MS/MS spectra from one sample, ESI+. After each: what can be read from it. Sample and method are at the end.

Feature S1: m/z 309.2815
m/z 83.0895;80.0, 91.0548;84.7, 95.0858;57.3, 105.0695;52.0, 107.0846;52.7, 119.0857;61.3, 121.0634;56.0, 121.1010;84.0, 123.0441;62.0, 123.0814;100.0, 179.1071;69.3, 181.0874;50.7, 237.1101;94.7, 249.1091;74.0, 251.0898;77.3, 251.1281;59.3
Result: Ion formula C20H37O2+; adduct and structure open. Observed at 9.2 min.

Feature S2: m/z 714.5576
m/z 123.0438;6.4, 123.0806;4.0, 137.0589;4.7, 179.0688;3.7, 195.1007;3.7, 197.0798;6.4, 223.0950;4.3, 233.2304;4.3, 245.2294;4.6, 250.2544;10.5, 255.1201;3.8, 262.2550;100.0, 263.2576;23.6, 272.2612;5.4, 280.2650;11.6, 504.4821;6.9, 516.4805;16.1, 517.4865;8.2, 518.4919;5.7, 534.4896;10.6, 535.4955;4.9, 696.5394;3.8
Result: Mass differences fit C6H12O6 to 534.4896. Formula: undetermined. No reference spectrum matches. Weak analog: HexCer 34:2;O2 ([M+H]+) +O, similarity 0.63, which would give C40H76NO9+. Observed at 9.4 min.

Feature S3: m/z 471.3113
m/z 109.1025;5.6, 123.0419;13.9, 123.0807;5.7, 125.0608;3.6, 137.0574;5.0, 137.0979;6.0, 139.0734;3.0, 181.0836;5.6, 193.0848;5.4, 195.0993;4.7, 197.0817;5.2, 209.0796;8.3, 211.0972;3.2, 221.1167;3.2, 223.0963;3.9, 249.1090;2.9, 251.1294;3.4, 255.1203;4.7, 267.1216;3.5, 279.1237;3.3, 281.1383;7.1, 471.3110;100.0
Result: By mass alone: 109.1025 C8H13+. Formula: undetermined. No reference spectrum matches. Observed at 9.5 min.

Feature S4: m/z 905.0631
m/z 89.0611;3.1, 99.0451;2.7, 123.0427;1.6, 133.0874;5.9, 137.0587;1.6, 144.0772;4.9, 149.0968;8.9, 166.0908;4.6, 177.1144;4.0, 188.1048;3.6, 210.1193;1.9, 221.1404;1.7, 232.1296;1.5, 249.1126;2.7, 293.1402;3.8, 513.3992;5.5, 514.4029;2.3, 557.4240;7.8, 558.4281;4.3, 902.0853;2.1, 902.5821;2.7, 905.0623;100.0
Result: By mass alone: 89.0611 C4H9O2+. Commonly read as 89.0611 (polyethylene glycol unit), though other structures fit. Formula: undetermined. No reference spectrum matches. Observed at 9.7 min.

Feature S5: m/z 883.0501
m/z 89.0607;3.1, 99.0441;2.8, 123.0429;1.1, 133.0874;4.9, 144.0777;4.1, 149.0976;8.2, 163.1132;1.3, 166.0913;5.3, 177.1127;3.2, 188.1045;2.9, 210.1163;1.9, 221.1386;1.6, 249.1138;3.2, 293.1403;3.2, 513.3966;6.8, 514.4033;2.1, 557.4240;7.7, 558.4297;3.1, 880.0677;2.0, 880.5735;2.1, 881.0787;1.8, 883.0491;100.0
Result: By mass alone: 89.0607 C4H9O2+. Commonly read as 89.0607 (polyethylene glycol unit), though other structures fit. Formula: undetermined. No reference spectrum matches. Observed at 9.7 min.

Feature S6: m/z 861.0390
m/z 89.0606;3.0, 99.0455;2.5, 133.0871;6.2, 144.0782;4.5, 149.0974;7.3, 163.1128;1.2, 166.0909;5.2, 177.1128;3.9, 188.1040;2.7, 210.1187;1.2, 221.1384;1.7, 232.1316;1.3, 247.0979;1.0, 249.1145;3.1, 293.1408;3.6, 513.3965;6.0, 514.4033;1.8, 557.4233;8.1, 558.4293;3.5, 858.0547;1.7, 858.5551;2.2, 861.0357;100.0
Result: By mass alone: 89.0606 C4H9O2+. Commonly read as 89.0606 (polyethylene glycol unit), though other structures fit. Formula: undetermined. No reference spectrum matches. Observed at 9.7 min.

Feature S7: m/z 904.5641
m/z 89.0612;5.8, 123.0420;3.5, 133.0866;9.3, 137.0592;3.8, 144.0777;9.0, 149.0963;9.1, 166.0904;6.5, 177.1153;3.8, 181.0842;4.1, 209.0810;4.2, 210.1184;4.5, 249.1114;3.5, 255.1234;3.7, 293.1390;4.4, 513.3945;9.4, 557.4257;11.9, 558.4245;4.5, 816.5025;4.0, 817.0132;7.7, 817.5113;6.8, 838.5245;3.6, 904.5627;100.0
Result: By mass alone: 89.0612 C4H9O2+. Commonly read as 89.0612 (polyethylene glycol unit), though other structures fit. Formula: undetermined. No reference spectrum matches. Observed at 9.7 min.

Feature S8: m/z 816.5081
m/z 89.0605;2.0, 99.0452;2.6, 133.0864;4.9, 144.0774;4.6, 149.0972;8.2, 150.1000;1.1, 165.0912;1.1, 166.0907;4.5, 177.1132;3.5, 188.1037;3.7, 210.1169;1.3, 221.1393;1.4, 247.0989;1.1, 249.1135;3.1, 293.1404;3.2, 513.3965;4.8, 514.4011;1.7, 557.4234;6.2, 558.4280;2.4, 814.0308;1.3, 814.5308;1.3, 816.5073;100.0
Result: By mass alone: 89.0605 C4H9O2+. Commonly read as 89.0605 (polyethylene glycol unit), though other structures fit. Formula: undetermined. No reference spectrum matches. Observed at 9.8 min.

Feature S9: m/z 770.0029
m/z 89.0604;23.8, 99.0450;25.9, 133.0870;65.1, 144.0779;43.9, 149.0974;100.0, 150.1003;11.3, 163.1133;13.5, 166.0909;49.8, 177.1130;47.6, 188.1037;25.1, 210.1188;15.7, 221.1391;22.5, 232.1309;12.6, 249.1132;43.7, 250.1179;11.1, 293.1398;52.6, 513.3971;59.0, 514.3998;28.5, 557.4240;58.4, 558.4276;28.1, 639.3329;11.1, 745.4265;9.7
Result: By mass alone: 89.0604 C4H9O2+. Commonly read as 89.0604 (polyethylene glycol unit), though other structures fit. Formula: undetermined. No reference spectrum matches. Observed at 9.8 min.

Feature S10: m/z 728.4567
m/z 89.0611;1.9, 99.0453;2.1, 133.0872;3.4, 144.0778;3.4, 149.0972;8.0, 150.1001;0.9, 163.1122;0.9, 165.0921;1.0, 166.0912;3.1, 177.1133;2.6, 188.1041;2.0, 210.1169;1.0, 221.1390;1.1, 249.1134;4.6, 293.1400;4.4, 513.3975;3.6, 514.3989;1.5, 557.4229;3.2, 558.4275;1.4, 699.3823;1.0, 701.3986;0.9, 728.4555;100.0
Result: By mass alone: 89.0611 C4H9O2+. Commonly read as 89.0611 (polyethylene glycol unit), though other structures fit. Ranked ion formulas (unconfirmed): C38H67NO10P+ 0.18. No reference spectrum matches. Observed at 9.8 min.

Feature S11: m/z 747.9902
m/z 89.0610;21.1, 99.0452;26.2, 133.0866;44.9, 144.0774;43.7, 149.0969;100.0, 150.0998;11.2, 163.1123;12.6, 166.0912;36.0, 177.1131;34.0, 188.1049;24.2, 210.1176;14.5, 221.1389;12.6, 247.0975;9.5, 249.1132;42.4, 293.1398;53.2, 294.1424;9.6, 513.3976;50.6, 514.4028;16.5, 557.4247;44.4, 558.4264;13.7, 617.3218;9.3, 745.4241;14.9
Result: By mass alone: 89.0610 C4H9O2+. Commonly read as 89.0610 (polyethylene glycol unit), though other structures fit. Formula: undetermined. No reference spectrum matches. Observed at 9.8 min.

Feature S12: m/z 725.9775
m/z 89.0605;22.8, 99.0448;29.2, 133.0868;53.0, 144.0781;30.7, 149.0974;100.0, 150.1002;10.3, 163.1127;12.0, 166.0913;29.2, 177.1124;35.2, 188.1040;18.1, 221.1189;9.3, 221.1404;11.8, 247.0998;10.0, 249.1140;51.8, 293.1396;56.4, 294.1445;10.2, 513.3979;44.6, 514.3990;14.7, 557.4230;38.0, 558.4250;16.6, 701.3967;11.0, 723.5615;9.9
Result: By mass alone: 89.0605 C4H9O2+. Commonly read as 89.0605 (polyethylene glycol unit), though other structures fit. Formula: undetermined. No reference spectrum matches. Observed at 9.8 min.

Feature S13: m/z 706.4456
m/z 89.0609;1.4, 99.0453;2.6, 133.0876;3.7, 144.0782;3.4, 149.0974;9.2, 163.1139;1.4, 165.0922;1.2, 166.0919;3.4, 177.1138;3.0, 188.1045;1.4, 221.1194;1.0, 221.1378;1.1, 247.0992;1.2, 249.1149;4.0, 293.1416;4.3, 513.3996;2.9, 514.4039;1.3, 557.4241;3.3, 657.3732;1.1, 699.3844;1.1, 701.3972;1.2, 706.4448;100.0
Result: By mass alone: 89.0609 C4H9O2+. Commonly read as 89.0609 (polyethylene glycol unit), though other structures fit. Ranked ion formulas (unconfirmed): C37H66NNaO8P+ 0.33; C39H65NO8P+ 0.24. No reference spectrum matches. Observed at 9.9 min.

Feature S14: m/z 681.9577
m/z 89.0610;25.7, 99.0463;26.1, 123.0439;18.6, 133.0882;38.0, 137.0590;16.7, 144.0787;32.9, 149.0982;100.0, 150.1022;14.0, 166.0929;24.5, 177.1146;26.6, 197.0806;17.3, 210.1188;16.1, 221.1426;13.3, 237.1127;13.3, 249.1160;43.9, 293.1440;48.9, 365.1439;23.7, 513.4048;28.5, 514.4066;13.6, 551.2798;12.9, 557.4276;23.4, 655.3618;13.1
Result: By mass alone: 99.0463 C5H7O2+, 89.0610 C4H9O2+. Commonly read as 89.0610 (polyethylene glycol unit), though other structures fit. Formula: undetermined. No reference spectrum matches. Observed at 9.9 min.

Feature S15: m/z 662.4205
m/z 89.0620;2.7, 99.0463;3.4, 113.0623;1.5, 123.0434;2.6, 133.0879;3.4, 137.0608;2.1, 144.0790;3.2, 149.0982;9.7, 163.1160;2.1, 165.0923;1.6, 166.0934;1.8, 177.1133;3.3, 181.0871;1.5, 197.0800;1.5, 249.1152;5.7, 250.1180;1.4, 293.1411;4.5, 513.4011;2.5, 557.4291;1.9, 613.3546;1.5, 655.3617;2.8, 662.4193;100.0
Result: By mass alone: 99.0463 C5H7O2+, 89.0620 C4H9O2+. Commonly read as 89.0620 (polyethylene glycol unit), though other structures fit. Formula: undetermined. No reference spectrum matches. Observed at 9.9 min.

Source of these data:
Organism: Homo sapiens
MS platform: maXis
Study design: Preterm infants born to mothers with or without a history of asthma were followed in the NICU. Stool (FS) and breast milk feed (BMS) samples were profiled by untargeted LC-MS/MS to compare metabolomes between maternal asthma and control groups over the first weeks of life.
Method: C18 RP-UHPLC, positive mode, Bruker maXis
Clinical group: preterm infant
Material: milk feed
Dataset: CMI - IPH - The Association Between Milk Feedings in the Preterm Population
